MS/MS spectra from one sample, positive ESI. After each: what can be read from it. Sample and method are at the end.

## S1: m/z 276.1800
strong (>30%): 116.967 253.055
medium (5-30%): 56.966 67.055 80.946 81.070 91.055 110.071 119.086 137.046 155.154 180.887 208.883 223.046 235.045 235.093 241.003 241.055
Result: Fragments with one fitting formula: 155.154 C9H19N2+, 119.086 C9H11+, 91.055 C7H7+, 81.070 C6H9+, 67.055 C5H7+. Often a marker: 91.055 (benzyl or tropylium); isomers are possible. tR 4.2 min.

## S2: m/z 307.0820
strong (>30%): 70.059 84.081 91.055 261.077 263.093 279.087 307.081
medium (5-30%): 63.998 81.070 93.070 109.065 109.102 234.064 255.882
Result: Best ion formula, uncertain: C16H11N4O3+. A better scan would help confirm this. tR 4.2 min.

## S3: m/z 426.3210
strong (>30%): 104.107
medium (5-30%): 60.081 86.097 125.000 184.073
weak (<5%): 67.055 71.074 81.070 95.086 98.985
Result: Fragments with one fitting formula: 104.107 C5H14NO+, 86.097 C5H12N+, 60.081 C3H10N+. Often a marker: 104.107 (choline); isomers are possible. tR 4.2 min.

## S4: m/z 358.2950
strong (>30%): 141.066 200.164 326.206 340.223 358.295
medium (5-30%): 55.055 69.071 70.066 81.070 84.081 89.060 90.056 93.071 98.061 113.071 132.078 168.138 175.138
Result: Best ion formula, uncertain: C20H40NO4+. A better scan would help confirm this. tR 4.2 min.

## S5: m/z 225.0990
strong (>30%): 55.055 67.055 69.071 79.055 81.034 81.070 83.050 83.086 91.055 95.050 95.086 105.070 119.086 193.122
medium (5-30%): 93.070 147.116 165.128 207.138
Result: Fragments with one fitting formula: 119.086 C9H11+, 105.070 C8H9+, 95.086 C7H11+, 93.070 C7H9+, 91.055 C7H7+, 83.086 C6H11+, 81.070 C6H9+, 79.055 C6H7+, 69.071 C5H9+, 67.055 C5H7+, 55.055 C4H7+. Often a marker: 91.055 (benzyl or tropylium); isomers are possible. tR 4.2 min.

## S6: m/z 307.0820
strong (>30%): 234.066 [C14H8N3O+] 261.077 [C15H9N4O+] 279.087 [C15H11N4O2+] 307.083 [precursor]
medium (5-30%): 55.055 55.935 70.059 81.071 86.097 105.071 109.065 119.086 120.081 137.047 [C5H5N4O+] 165.971 207.056 [C13H7N2O+] 236.082 [C14H10N3O+] 263.093 [C15H11N4O+]
Result: Likely formula C16H10N4O3 ([M+H]+, ion C16H11N4O3+). tR 4.2 min.

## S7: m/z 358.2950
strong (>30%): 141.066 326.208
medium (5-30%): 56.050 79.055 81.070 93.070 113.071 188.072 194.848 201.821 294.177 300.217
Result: Best ion formula, uncertain: C20H40NO4+. A better scan would help confirm this. tR 4.2 min.

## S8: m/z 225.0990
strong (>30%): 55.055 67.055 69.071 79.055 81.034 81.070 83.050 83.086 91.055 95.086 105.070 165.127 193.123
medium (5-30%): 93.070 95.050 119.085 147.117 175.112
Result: Fragments with one fitting formula: 105.070 C8H9+, 95.086 C7H11+, 93.070 C7H9+, 91.055 C7H7+, 83.086 C6H11+, 81.070 C6H9+, 79.055 C6H7+, 69.071 C5H9+, 67.055 C5H7+, 55.055 C4H7+. Often a marker: 91.055 (benzyl or tropylium); isomers are possible. tR 4.2 min.

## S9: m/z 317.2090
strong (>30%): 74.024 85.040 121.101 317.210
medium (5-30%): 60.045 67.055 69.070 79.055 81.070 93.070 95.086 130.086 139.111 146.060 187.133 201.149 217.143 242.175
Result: Fragments with one fitting formula: 95.086 C7H11+, 93.070 C7H9+, 85.040 C3H5N2O+, 81.070 C6H9+, 79.055 C6H7+, 74.024 C2H4NO2+, 69.070 C5H9+, 67.055 C5H7+, 60.045 C2H6NO+. tR 4.3 min.

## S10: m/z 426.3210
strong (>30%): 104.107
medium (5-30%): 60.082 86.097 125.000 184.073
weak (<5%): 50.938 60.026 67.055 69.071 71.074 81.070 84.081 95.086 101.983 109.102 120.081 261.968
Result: Candidate ion formulas, none certain: C24H44NO5+, score 0.77. Fragments with one fitting formula: 104.107 C5H14NO+, 86.097 C5H12N+, 60.082 C3H10N+. Often a marker: 104.107 (choline); isomers are possible. tR 4.3 min.

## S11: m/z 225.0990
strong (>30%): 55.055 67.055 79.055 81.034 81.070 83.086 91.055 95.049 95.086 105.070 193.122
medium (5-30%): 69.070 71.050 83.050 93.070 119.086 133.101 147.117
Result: Fragments with one fitting formula: 119.086 C9H11+, 105.070 C8H9+, 95.086 C7H11+, 93.070 C7H9+, 91.055 C7H7+, 83.086 C6H11+, 81.070 C6H9+, 79.055 C6H7+, 69.070 C5H9+, 67.055 C5H7+, 55.055 C4H7+. Often a marker: 91.055 (benzyl or tropylium); isomers are possible. tR 4.3 min.

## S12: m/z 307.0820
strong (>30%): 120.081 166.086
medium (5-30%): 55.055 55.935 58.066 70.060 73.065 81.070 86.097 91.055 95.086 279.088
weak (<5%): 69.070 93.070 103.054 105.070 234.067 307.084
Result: Candidate ion formulas, none certain: C16H11N4O3+, score 0.14. Fragments with one fitting formula: 120.081 C8H10N+, 95.086 C7H11+, 91.055 C7H7+, 86.097 C5H12N+, 81.070 C6H9+, 58.066 C3H8N+, 55.055 C4H7+. Often a marker: 120.081 (phenylalanine immonium), 91.055 (benzyl or tropylium); isomers are possible. tR 4.3 min.

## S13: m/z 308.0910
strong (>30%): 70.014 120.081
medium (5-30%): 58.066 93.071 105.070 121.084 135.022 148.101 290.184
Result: Best ion formula, uncertain: C17H11N5Na+. tR 4.3 min.

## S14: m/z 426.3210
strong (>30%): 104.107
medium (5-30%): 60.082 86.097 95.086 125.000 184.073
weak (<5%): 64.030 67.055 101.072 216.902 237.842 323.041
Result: Fragments with one fitting formula: 104.107 C5H14NO+, 95.086 C7H11+, 86.097 C5H12N+, 60.082 C3H10N+. Often a marker: 104.107 (choline); isomers are possible. tR 4.3 min.

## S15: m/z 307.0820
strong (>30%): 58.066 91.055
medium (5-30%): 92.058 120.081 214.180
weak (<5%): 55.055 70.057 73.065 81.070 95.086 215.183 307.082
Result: Composition C16H11N4O3+; not identified further. A better scan would help confirm this. tR 4.3 min.

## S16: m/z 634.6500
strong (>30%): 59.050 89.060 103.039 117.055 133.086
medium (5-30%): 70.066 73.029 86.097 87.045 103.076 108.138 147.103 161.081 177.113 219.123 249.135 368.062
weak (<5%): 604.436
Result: Fragments with one fitting formula: 117.055 C5H9O3+, 103.039 C4H7O3+, 89.060 C4H9O2+, 87.045 C4H7O2+, 86.097 C5H12N+, 73.029 C3H5O2+, 70.066 C4H8N+, 59.050 C3H7O+. Often a marker: 89.060 (polyethylene glycol unit); isomers are possible. tR 4.3 min.

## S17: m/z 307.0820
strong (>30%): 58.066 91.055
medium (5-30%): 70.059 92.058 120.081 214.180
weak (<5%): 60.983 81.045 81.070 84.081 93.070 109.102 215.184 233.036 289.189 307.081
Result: Best ion formula, uncertain: C16H11N4O3+. A better scan would help confirm this. tR 4.3 min.

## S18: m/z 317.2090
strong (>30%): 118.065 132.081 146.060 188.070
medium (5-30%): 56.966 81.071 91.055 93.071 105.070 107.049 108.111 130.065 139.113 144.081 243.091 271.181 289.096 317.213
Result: Best ion formula, uncertain: C20H29O3+. A better scan would help confirm this. Some main peaks are unassigned, so the spectrum may be mixed. tR 4.3 min.

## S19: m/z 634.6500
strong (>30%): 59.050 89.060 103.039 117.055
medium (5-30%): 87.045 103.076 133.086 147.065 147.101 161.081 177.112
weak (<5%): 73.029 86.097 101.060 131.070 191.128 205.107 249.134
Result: Fragments with one fitting formula: 117.055 C5H9O3+, 103.039 C4H7O3+, 89.060 C4H9O2+, 87.045 C4H7O2+, 59.050 C3H7O+. Often a marker: 89.060 (polyethylene glycol unit); isomers are possible. tR 4.3 min.

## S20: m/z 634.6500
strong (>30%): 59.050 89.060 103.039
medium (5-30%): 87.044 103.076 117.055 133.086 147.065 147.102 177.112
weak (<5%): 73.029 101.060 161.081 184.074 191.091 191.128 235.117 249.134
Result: Fragments with one fitting formula: 117.055 C5H9O3+, 103.039 C4H7O3+, 89.060 C4H9O2+, 87.044 C4H7O2+, 59.050 C3H7O+. Often a marker: 89.060 (polyethylene glycol unit); isomers are possible. tR 4.4 min.

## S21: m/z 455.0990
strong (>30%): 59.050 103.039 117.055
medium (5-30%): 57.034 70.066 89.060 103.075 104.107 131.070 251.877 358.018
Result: Fragments with one fitting formula: 117.055 C5H9O3+, 104.107 C5H14NO+, 103.039 C4H7O3+, 89.060 C4H9O2+, 70.066 C4H8N+, 59.050 C3H7O+, 57.034 C3H5O+. tR 4.4 min.

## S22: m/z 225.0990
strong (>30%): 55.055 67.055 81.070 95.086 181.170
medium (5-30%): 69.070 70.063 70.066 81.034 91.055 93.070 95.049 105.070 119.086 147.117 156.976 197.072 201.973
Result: Fragments with one fitting formula: 105.070 C8H9+, 95.086 C7H11+, 93.070 C7H9+, 91.055 C7H7+, 81.070 C6H9+, 70.066 C4H8N+, 69.070 C5H9+, 67.055 C5H7+, 55.055 C4H7+. Often a marker: 91.055 (benzyl or tropylium), 70.066 (proline immonium); isomers are possible. tR 4.4 min.

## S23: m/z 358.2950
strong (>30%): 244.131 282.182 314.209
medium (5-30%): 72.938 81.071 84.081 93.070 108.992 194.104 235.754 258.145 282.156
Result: Best ion formula, uncertain: C20H40NO4+. A better scan would help confirm this. Some main peaks are unassigned, so the spectrum may be mixed. tR 4.4 min.

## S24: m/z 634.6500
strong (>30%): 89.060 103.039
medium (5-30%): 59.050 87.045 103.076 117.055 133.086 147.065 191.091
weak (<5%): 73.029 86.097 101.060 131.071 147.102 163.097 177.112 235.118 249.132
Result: Fragments with one fitting formula: 117.055 C5H9O3+, 103.039 C4H7O3+, 89.060 C4H9O2+, 87.045 C4H7O2+, 59.050 C3H7O+. Often a marker: 89.060 (polyethylene glycol unit); isomers are possible. tR 4.4 min.

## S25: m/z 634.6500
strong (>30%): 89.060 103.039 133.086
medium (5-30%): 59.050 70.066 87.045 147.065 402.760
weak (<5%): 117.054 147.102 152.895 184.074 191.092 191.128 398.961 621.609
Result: Fragments with one fitting formula: 103.039 C4H7O3+, 89.060 C4H9O2+, 87.045 C4H7O2+, 70.066 C4H8N+, 59.050 C3H7O+. Often a marker: 89.060 (polyethylene glycol unit); isomers are possible. tR 4.4 min.

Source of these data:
Sample origin: Papio
Mass spectrometer: Q Exactive
Preparation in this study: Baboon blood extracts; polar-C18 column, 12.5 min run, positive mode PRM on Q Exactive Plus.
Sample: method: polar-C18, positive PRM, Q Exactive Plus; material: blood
Study: Massive UTEP BB Pos PRM 04192019
Repository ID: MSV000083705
